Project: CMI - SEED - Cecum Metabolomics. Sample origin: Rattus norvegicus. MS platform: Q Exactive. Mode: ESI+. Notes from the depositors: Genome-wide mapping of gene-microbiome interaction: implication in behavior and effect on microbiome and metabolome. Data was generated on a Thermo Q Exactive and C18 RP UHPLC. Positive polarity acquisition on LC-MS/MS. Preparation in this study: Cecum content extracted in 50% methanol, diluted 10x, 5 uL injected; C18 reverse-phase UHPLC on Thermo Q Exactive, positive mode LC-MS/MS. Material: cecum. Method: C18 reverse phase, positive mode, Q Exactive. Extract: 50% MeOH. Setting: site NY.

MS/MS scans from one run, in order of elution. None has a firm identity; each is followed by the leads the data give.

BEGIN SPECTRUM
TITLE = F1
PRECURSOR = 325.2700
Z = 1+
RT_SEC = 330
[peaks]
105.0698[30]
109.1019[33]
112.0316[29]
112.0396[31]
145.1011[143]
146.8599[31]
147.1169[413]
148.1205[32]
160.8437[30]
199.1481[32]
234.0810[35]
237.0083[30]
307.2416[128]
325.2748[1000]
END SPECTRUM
Low-mass fragments fit 112.0396 C5H6NO2+, 105.0698 C8H9+. Formula: undetermined. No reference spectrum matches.

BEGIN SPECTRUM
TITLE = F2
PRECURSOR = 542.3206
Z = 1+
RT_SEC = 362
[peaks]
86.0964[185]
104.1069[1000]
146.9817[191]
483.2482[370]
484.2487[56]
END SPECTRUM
C26H50NNaO7P+; most likely C26H50NO7P as [M+Na]+. No structure assigned. Likely class: Glycerophospholipids.
Fragment ions: m/z 86.0964 C5H12N+; m/z 104.1069 C5H14NO+; m/z 146.9817 C2H5NaO4P+; m/z 483.2482 C23H41NaO7P+ loss of C3H9N

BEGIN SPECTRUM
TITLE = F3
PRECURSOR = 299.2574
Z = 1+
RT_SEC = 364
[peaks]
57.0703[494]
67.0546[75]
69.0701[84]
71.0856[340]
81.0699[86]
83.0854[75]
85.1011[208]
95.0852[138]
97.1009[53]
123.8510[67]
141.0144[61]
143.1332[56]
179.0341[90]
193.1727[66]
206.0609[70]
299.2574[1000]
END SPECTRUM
Likely the lipid MG 15:0 (C18H36O4, [M+H-H2O]+).
Fragment ions: m/z 57.0703 C4H9+; m/z 67.0546 C5H7+; m/z 69.0701 C5H9+; m/z 71.0856 C5H11+; m/z 81.0699 C6H9+; m/z 83.0854 C6H11+; m/z 85.1011 C6H13+; m/z 95.0852 C7H11+; m/z 97.1009 C7H13+; m/z 299.2574 precursor

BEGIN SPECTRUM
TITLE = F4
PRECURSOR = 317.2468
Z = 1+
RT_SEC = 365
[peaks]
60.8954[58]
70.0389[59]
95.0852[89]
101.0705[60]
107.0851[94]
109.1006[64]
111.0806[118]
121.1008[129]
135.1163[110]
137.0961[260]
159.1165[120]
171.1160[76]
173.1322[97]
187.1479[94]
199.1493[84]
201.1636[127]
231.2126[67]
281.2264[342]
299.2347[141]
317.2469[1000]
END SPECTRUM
C21H33O2+; most likely C21H32O2 as [M+H]+. No structure assigned. Likely class: Steroids and steroid derivatives.
Ranked candidates for C21H32O2 [M+H]+: 5beta-pregnan-3,20-dione, CC(=O)C1CCC2C3CCC4CC(=O)CCC4(C)C3CCC12C (0.37); CC1=C2CC(O)CCC2(C)C2CCC3(C)C(=O)C(C)CC3C2C1 (0.11); CC1=C2CCC3C(CCC4(C)C3CCC4(C)O)C2(C)CCC1=O (0.05); Aglawone, CC=C1C(=O)CC2C3CCC4CC(O)CCC4(C)C3CCC12C (0.04); CC(=O)C1(C)CCC2C3CCC4CC(O)CCC45C(CC21C)C35 (0.04); not listed (0.39)
Fragment ions: m/z 95.0852 C7H11+; m/z 107.0851 C8H11+; m/z 109.1006 C8H13+; m/z 111.0806 C7H11O+; m/z 121.1008 C9H13+ loss of C12H20O2; m/z 135.1163 C10H15+ loss of C11H18O2; m/z 137.0961 C9H13O+ loss of C12H20O; m/z 159.1165 C12H15+ loss of C9H18O2; m/z 171.1160 C13H15+ loss of C8H18O2; m/z 173.1322 C13H17+ loss of C8H16O2; m/z 187.1479 C14H19+ loss of C7H14O2; m/z 201.1636 C15H21+ loss of C6H12O2; m/z 281.2264 C21H29+ loss of 2 H2O; m/z 317.2469 precursor

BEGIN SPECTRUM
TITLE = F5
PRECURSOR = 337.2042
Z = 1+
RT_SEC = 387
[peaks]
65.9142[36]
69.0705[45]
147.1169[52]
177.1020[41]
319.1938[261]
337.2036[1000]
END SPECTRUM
Precursor loses H2O to 319.1938. Low-mass fragments fit 147.1169 C11H15+. Ranked ion formulas (unconfirmed): C19H30ClN2O+ (70% of fragment height). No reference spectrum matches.

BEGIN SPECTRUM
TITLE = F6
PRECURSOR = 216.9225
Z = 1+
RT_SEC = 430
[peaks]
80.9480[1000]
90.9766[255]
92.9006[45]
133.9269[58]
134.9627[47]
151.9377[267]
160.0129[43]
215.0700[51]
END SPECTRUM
Probably not a sample metabolite as such: salt cluster ion, C2H2O4ClNa4+.

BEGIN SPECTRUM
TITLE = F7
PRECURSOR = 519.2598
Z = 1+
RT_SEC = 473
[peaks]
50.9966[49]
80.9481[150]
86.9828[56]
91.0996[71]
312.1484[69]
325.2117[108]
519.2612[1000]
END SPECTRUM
Tentative composition C24H40N4NaO5S+. Another ion of the same compound would help confirm this.

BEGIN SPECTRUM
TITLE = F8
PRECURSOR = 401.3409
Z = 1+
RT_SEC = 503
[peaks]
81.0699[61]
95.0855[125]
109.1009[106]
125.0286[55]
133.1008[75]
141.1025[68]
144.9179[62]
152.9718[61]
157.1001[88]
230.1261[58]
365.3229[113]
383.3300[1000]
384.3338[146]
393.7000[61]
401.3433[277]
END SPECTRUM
C27H45O2+; most likely C27H44O2 as [M+H]+. No structure assigned. Likely class: Steroids and steroid derivatives. This scan alone may not settle the call.
Ranked candidates for C27H44O2 [M+H]+: alfacalcidol, C=C1C(=CC=C2CCCC3(C)C2CCC3C(C)CCCC(C)C)CC(O)CC1O (0.29); cholesta-5,7-dien-3beta,25-diol, CC(CCCC(C)(C)O)C1CCC2C3=CC=C4CC(O)CCC4(C)C3CCC21C (0.07); 7-Oxocholesterol, CC(C)CCCC(C)C1CCC2C3C(=O)C=C4CC(O)CCC4(C)C3CCC12C (0.06); not listed (0.58)
Fragment ions: m/z 81.0699 C6H9+; m/z 95.0855 C7H11+; m/z 109.1009 C8H13+; m/z 133.1008 C10H13+; m/z 157.1001 C12H13+; m/z 383.3300 C27H43O+ loss of H2O; m/z 401.3433 precursor

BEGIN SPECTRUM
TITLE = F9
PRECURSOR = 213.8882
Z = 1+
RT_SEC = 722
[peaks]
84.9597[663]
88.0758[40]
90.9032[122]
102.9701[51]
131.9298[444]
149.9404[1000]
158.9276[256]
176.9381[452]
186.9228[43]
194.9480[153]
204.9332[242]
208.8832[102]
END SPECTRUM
Likely inorganic or metal-containing ion.
